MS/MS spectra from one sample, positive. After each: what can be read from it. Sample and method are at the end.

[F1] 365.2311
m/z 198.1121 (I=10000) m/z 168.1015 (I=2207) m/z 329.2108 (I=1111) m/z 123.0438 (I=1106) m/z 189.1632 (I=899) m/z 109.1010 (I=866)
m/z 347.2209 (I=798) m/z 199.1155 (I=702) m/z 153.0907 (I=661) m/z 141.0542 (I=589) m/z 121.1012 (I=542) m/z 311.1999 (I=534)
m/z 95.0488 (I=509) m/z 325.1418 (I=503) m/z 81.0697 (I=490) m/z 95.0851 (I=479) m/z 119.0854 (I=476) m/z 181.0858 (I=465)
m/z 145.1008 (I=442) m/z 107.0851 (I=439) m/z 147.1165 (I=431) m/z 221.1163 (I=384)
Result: Likely formula C21H32O5 ([M+H]+, ion C21H33O5+). Some main peaks are unassigned, so the spectrum may be mixed. Eluted at 686 s.

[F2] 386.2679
m/z 214.1069 (I=10000) m/z 386.2683 (I=5298) [precursor] m/z 170.1171 (I=4836) [C9H16NO2+] m/z 368.2574 (I=4514) [C24H34NO2+ loss of H2O] m/z 173.1321 (I=3093) [C13H17+] m/z 196.1327 (I=2507) [C11H18NO2+]
m/z 191.1788 (I=1420) [C14H23+] m/z 247.1663 (I=1038) m/z 175.1477 (I=932) [C13H19+] m/z 196.0965 (I=929) [C10H14NO3+] m/z 199.1475 (I=793) [C15H19+] m/z 215.1098 (I=767)
m/z 182.1167 (I=717) [C10H16NO2+] m/z 369.2610 (I=682) m/z 95.0853 (I=660) [C7H11+] m/z 119.0852 (I=624) [C9H11+] m/z 189.1631 (I=573) [C14H21+] m/z 147.1164 (I=496) [C11H15+]
m/z 311.1865 (I=474) m/z 358.1924 (I=431) m/z 107.0852 (I=386) m/z 145.1008 (I=379)
Result: Likely formula C24H35NO3 ([M+H]+, ion C24H36NO3+). Eluted at 702 s.

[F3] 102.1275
m/z 102.1276 (I=10000) [precursor] m/z 74.0963 (I=1241) [C4H12N+ loss of C2H4] m/z 59.0605 (I=1026) m/z 57.0701 (I=811) [C4H9+ loss of C2H7N] m/z 58.0653 (I=587) [C3H8N+ loss of C3H8] m/z 56.0497 (I=378)
m/z 84.0807 (I=335) m/z 72.0807 (I=255) [C4H10N+ loss of C2H6] m/z 85.0283 (I=145) m/z 60.0638 (I=133) m/z 60.0445 (I=112) m/z 85.0646 (I=108)
m/z 74.0600 (I=105) m/z 86.0964 (I=64) [C5H12N+ loss of CH4]
Result: Tentatively Triethylamine, CCN(CC)CC (C6H15N, [M+H]+). Likely class: Organonitrogen compounds. Eluted at 704 s.
Candidates for C6H15N [M+H]+, with the chance of each: Triethylamine, CCN(CC)CC, p=61% | N,N-dimethylbutylamine, CCCCN(C)C, p=4% | hexylamine, CCCCCCN, p=3% | something else, p=32%

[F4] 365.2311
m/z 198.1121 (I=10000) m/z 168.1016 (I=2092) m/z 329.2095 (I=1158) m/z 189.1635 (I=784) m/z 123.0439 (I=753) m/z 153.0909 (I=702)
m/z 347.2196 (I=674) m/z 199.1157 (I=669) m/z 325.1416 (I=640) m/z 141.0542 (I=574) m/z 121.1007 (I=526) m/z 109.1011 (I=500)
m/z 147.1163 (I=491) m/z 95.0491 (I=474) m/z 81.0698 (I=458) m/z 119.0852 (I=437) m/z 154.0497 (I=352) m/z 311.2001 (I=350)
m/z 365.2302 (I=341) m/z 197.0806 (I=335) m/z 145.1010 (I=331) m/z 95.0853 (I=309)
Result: Likely formula C21H32O5 ([M+H]+, ion C21H33O5+). Some main peaks are unassigned, so the spectrum may be mixed. Eluted at 698 s.

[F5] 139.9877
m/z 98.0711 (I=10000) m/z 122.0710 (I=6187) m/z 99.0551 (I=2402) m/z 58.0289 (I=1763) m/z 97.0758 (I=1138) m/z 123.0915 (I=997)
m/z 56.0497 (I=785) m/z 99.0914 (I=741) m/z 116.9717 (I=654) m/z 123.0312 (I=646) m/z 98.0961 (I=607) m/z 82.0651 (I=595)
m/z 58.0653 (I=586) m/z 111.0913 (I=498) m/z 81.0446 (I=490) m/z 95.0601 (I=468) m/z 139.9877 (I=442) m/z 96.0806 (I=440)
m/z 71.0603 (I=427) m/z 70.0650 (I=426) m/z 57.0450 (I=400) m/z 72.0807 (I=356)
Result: Formula: undetermined. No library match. Eluted at 691 s.

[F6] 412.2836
m/z 214.1069 (I=10000) m/z 182.1172 (I=7217) [C10H16NO2+] m/z 412.2833 (I=4365) [precursor] m/z 394.2729 (I=2009) [C26H36NO2+ loss of H2O] m/z 170.1171 (I=1729) [C9H16NO2+] m/z 213.1633 (I=1227) [C16H21+]
m/z 196.0963 (I=1123) [C10H14NO3+] m/z 225.1634 (I=1019) [C17H21+] m/z 143.0853 (I=1006) [C11H11+] m/z 231.1739 (I=867) [C16H23O+] m/z 196.1329 (I=746) [C11H18NO2+] m/z 384.2894 (I=723) [C25H38NO2+ loss of CO]
m/z 215.1103 (I=717) m/z 224.1639 (I=693) [C13H22NO2+] m/z 217.1945 (I=684) [C16H25+] m/z 97.0646 (I=521) [C6H9O+] m/z 119.0853 (I=510) [C9H11+] m/z 201.1633 (I=483) [C15H21+]
m/z 183.1204 (I=461) m/z 109.1010 (I=460) [C8H13+] m/z 95.0853 (I=455) [C7H11+] m/z 243.1736 (I=416) [C17H23O+]
Result: The ion is C26H38NO3+. Likely class: Prenol lipids. Eluted at 708 s.

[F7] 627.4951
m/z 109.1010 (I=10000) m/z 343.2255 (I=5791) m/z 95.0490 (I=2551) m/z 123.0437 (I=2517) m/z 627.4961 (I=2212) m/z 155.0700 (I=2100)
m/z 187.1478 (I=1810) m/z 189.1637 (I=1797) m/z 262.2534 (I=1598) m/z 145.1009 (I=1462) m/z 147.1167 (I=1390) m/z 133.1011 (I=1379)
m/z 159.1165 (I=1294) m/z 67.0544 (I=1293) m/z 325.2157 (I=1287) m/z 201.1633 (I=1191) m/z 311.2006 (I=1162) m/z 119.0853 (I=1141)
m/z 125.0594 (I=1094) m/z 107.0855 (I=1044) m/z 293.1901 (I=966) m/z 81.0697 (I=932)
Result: Small ions: 159.1165 C12H15+, 155.0700 C8H11O3+, 147.1167 C11H15+, 145.1009 C11H13+, 133.1011 C10H13+, 125.0594 C7H9O2+, 123.0437 C7H7O2+, 119.0853 C9H11+, 109.1010 C8H13+, 107.0855 C8H11+, 95.0490 C6H7O+, 81.0697 C6H9+, 67.0544 C5H7+. Ranked ion formulas (unconfirmed): C40H67O5+ (95% of fragment height). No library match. Eluted at 686 s.

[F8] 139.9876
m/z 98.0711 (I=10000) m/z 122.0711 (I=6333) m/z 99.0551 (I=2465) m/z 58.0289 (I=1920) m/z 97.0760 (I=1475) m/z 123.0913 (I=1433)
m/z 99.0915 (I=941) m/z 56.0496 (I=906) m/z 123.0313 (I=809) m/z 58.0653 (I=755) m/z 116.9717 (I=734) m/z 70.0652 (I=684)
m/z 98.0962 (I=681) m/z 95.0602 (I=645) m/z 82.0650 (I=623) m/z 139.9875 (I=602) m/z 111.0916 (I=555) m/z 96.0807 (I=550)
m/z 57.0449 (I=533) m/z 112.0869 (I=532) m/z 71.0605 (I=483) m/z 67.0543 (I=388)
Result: Formula: undetermined. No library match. Eluted at 704 s.

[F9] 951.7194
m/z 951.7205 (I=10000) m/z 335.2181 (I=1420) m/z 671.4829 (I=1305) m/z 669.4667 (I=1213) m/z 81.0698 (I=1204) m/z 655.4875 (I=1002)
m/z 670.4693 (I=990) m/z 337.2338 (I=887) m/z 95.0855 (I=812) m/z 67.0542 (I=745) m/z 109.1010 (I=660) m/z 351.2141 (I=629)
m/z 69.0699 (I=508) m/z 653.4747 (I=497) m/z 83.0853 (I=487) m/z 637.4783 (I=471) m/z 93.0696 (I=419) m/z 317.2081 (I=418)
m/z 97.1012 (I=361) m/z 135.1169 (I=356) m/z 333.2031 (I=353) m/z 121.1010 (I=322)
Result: Small ions: 135.1169 C10H15+, 109.1010 C8H13+, 97.1012 C7H13+, 95.0855 C7H11+, 93.0696 C7H9+, 83.0853 C6H11+, 81.0698 C6H9+, 69.0699 C5H9+, 67.0542 C5H7+. Formula: undetermined. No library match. Eluted at 703 s.

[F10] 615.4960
m/z 123.0438 (I=10000) [C7H7O2+] m/z 95.0854 (I=9536) [C7H11+] m/z 81.0697 (I=9463) [C6H9+] m/z 121.1009 (I=6968) m/z 109.1010 (I=6807) [C8H13+] m/z 107.0853 (I=6104) [C8H11+]
m/z 615.4971 (I=5161) [precursor] m/z 135.1166 (I=4792) [C10H15+] m/z 349.2365 (I=4463) [C21H33O4+] m/z 191.1793 (I=4431) [C14H23+] m/z 331.2250 (I=3884) [C21H31O3+] m/z 313.2161 (I=3193) [C21H29O2+]
m/z 67.0542 (I=3186) [C5H7+] m/z 93.0697 (I=3137) [C7H9+] m/z 69.0698 (I=2625) [C5H9+] m/z 185.0954 (I=2573) [C13H13O+] m/z 133.1011 (I=2426) [C10H13+] m/z 119.0852 (I=2385) [C9H11+]
m/z 203.1063 (I=2360) [C13H15O2+] m/z 295.2040 (I=2323) m/z 221.1155 (I=2246) m/z 147.1165 (I=2068) [C11H15+]
Result: Likely formula C39H66O5 ([M+H]+, ion C39H67O5+). This scan alone may not settle the call. Eluted at 698 s.

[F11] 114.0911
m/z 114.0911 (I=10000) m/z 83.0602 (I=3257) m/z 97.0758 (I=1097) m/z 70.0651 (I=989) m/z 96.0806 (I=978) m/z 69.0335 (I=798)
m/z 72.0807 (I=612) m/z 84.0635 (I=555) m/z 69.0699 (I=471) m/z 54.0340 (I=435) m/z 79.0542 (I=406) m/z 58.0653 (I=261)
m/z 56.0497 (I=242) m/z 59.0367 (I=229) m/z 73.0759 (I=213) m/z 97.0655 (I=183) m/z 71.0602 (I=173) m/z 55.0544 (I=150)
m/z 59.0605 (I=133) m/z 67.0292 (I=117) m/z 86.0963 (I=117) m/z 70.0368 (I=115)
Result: Likely formula C6H11NO ([M+H]+, ion C6H12NO+). Eluted at 695 s.

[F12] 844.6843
m/z 664.6216 (I=10000) [C42H82NO4+] m/z 60.0445 (I=8916) [C2H6NO+] m/z 262.2524 (I=6025) [C18H32N+] m/z 280.2628 (I=5737) [C18H34NO+] m/z 682.6310 (I=3547) [C42H84NO5+] m/z 665.6249 (I=2981)
m/z 298.2731 (I=2086) [C18H36NO2+] m/z 646.6122 (I=2059) [C42H80NO3+] m/z 95.0854 (I=1619) [C7H11+] m/z 81.0698 (I=1396) [C6H9+] m/z 683.6354 (I=1266) m/z 263.2337 (I=1078)
m/z 109.1011 (I=967) [C8H13+] m/z 245.2258 (I=959) [C18H29+] m/z 121.1008 (I=943) m/z 67.0542 (I=910) [C5H7+] m/z 384.3823 (I=837) [C24H50NO2+] m/z 133.1010 (I=792) [C10H13+]
m/z 83.0853 (I=785) [C6H11+] m/z 69.0698 (I=772) [C5H9+] m/z 97.1010 (I=770) [C7H13+] m/z 119.0851 (I=756) [C9H11+]
Result: Tentatively the lipid HexCer 42:1;O4 (C48H93NO10, [M+H]+). Eluted at 697 s.

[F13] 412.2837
m/z 214.1069 (I=10000) m/z 182.1172 (I=7163) [C10H16NO2+] m/z 412.2834 (I=4746) [precursor] m/z 394.2729 (I=2084) [C26H36NO2+ loss of H2O] m/z 170.1172 (I=1730) [C9H16NO2+] m/z 213.1633 (I=1327) [C16H21+]
m/z 196.0963 (I=1158) [C10H14NO3+] m/z 225.1634 (I=974) [C17H21+] m/z 143.0853 (I=953) [C11H11+] m/z 217.1945 (I=878) [C16H25+] m/z 231.1736 (I=760) [C16H23O+] m/z 384.2891 (I=726) [C25H38NO2+ loss of CO]
m/z 196.1328 (I=709) [C11H18NO2+] m/z 224.1642 (I=631) [C13H22NO2+] m/z 215.1104 (I=623) m/z 97.0646 (I=538) [C6H9O+] m/z 183.1203 (I=518) m/z 119.0853 (I=491) [C9H11+]
m/z 95.0853 (I=463) [C7H11+] m/z 201.1634 (I=449) [C15H21+] m/z 109.1010 (I=432) [C8H13+] m/z 243.1736 (I=427) [C17H23O+]
Result: The ion is C26H38NO3+. Likely class: Prenol lipids. Eluted at 686 s.

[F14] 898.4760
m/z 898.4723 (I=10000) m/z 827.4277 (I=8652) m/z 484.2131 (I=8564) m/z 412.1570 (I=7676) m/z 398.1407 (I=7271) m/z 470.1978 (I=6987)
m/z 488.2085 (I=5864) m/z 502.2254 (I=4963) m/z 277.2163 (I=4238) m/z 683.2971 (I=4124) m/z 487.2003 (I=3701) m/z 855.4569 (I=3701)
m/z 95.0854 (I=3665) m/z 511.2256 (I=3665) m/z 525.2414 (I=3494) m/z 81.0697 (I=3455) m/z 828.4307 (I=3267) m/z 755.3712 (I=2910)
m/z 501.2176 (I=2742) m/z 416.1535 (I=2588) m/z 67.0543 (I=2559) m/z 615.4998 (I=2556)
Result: Small ions: 95.0854 C7H11+, 81.0697 C6H9+, 67.0543 C5H7+. Formula: undetermined. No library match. Eluted at 707 s.

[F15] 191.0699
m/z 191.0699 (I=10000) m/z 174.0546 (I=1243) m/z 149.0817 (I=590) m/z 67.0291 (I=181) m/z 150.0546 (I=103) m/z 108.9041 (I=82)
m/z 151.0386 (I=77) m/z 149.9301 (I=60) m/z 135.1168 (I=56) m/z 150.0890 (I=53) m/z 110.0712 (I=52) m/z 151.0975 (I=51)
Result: Best ion formula, uncertain: C11H11O3+. Another ion of the same compound would help confirm this. Eluted at 702 s.

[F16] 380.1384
m/z 132.0806 (I=10000) [C9H10N+] m/z 380.1385 (I=6289) [precursor] m/z 91.0541 (I=5254) [C7H7+ benzyl/tropylium] m/z 323.1169 (I=1597) [C22H15N2O+ loss of C2H3NO] m/z 123.0437 (I=631) [C7H7O2+] m/z 95.0488 (I=493) [C6H7O+]
m/z 109.1007 (I=466) m/z 133.0839 (I=452) m/z 121.1008 (I=439) m/z 69.0699 (I=423) m/z 81.0698 (I=378) m/z 119.0854 (I=331)
m/z 95.0853 (I=329) m/z 107.0852 (I=311) m/z 155.0699 (I=196) m/z 145.1009 (I=186) m/z 343.2264 (I=179) m/z 147.1166 (I=176)
m/z 187.1470 (I=173) m/z 189.1631 (I=169) m/z 133.1005 (I=167) m/z 168.1012 (I=141)
Result: [M+H]+ of C24H17N3O2, probably Benzomalvin B, CN1C(=O)c2ccccc2-n2c(nc3ccccc3c2=O)C1=Cc1ccccc1. Eluted at 708 s.
Candidates for C24H17N3O2 [M+H]+, with the chance of each: Benzomalvin B, CN1C(=O)c2ccccc2-n2c(nc3ccccc3c2=O)C1=Cc1ccccc1, p=71% | something else, p=29%

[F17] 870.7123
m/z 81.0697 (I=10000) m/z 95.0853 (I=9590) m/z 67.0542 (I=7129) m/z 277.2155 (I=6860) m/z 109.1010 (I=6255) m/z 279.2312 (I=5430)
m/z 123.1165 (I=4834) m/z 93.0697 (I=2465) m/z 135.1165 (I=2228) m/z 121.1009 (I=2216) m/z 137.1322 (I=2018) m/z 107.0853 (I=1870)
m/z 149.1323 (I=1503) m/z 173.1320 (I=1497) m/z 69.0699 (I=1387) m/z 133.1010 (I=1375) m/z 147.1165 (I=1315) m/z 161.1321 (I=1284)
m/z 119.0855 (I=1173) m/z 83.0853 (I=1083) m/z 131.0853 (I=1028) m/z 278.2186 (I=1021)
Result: Small ions: 173.1320 C13H17+, 161.1321 C12H17+, 149.1323 C11H17+, 147.1165 C11H15+, 137.1322 C10H17+, 135.1165 C10H15+, 133.1010 C10H13+, 131.0853 C10H11+, 123.1165 C9H15+, 119.0855 C9H11+, 109.1010 C8H13+, 107.0853 C8H11+, 95.0853 C7H11+, 93.0697 C7H9+, 83.0853 C6H11+, 81.0697 C6H9+, 69.0699 C5H9+, 67.0542 C5H7+. Formula: undetermined. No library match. Eluted at 689 s.

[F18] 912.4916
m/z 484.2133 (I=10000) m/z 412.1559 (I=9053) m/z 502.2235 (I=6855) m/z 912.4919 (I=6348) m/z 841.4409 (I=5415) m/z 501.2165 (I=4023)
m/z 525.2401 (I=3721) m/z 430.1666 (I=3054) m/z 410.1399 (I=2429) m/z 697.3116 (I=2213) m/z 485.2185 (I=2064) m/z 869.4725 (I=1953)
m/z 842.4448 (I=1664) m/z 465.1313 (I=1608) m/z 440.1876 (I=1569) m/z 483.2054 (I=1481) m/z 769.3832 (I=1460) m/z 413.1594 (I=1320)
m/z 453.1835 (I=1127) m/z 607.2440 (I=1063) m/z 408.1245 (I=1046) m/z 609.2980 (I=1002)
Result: Formula: undetermined. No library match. Eluted at 690 s.

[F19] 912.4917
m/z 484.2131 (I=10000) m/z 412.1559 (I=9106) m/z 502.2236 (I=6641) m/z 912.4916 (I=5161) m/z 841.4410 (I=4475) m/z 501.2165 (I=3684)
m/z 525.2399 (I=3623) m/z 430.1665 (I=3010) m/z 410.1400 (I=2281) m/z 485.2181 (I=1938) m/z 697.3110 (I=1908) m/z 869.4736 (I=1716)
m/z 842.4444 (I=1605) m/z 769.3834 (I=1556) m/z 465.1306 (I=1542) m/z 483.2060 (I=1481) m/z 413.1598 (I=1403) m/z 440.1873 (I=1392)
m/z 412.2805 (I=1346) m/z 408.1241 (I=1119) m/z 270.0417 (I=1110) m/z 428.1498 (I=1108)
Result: Formula: undetermined. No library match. Eluted at 701 s.

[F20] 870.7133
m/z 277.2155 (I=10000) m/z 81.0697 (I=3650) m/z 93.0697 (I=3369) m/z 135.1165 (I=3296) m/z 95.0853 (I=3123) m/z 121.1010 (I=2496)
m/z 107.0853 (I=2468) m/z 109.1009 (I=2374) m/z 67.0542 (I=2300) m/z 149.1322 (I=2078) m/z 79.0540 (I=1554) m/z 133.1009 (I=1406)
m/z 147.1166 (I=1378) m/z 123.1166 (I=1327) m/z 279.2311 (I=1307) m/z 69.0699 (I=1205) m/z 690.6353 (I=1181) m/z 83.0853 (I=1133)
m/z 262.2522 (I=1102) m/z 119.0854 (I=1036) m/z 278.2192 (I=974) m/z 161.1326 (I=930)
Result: Small ions: 161.1326 C12H17+, 149.1322 C11H17+, 147.1166 C11H15+, 135.1165 C10H15+, 133.1009 C10H13+, 123.1166 C9H15+, 119.0854 C9H11+, 109.1009 C8H13+, 107.0853 C8H11+, 95.0853 C7H11+, 93.0697 C7H9+, 83.0853 C6H11+, 81.0697 C6H9+, 79.0540 C6H7+, 69.0699 C5H9+, 67.0542 C5H7+. Formula: undetermined. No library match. Eluted at 701 s.

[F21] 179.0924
m/z 137.0820 (I=10000) [C6H9N4+ loss of C2H2O] m/z 120.0442 (I=7124) [C7H6NO+ loss of CH5N3] m/z 179.0928 (I=3916) [precursor] m/z 119.0489 (I=2720) m/z 138.0909 (I=2271) m/z 97.0395 (I=2203) [C4H5N2O+ loss of C4H6N2]
m/z 138.0546 (I=2139) m/z 136.0753 (I=1998) m/z 138.1023 (I=1986) m/z 121.0644 (I=1859) m/z 56.0133 (I=1764) [C2H2NO+] m/z 95.0602 (I=1641) [C5H7N2+ loss of C3H4N2O]
m/z 58.0653 (I=1475) [C3H8N+] m/z 136.0866 (I=1462) [C7H10N3+ loss of HNCO] m/z 124.0391 (I=1416) m/z 160.0388 (I=1313) m/z 88.0214 (I=1305) m/z 138.0658 (I=1255) [C6H8N3O+ loss of C2H3N]
m/z 110.0710 (I=1114) [C5H8N3+ loss of C3H3NO] m/z 96.0557 (I=1028) [C4H6N3+ loss of C4H5NO] m/z 96.0442 (I=1002) [C5H6NO+ loss of C3H5N3] m/z 97.0758 (I=989) [C5H9N2+ loss of C3H2N2O]
Result: Best ion formula, uncertain: C8H11N4O+. Eluted at 704 s.

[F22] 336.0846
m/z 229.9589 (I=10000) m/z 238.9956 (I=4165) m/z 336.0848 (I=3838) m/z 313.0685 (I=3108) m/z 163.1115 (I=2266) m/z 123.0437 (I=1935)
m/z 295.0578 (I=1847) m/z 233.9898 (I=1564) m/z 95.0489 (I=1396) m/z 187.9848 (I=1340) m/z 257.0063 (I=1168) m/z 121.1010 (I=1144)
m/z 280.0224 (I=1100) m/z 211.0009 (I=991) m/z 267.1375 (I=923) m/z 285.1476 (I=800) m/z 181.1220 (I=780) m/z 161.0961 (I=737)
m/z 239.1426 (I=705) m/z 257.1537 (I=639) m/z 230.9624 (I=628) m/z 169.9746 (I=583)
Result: Mass differences fit C4H8 to 280.0224. Small ions: 123.0437 C7H7O2+, 95.0489 C6H7O+. Formula: undetermined. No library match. Eluted at 694 s.

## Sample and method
Organism: Alternaria
Mass spectrometer: Q Exactive
Preparation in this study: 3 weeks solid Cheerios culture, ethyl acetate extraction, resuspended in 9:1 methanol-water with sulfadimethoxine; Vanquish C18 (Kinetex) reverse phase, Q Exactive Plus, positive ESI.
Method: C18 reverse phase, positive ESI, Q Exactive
Extract: ethyl acetate
Material: fungal culture extract
Time: 3 weeks
Data set: Chemical and Genetic Fungal Diversity
Accession: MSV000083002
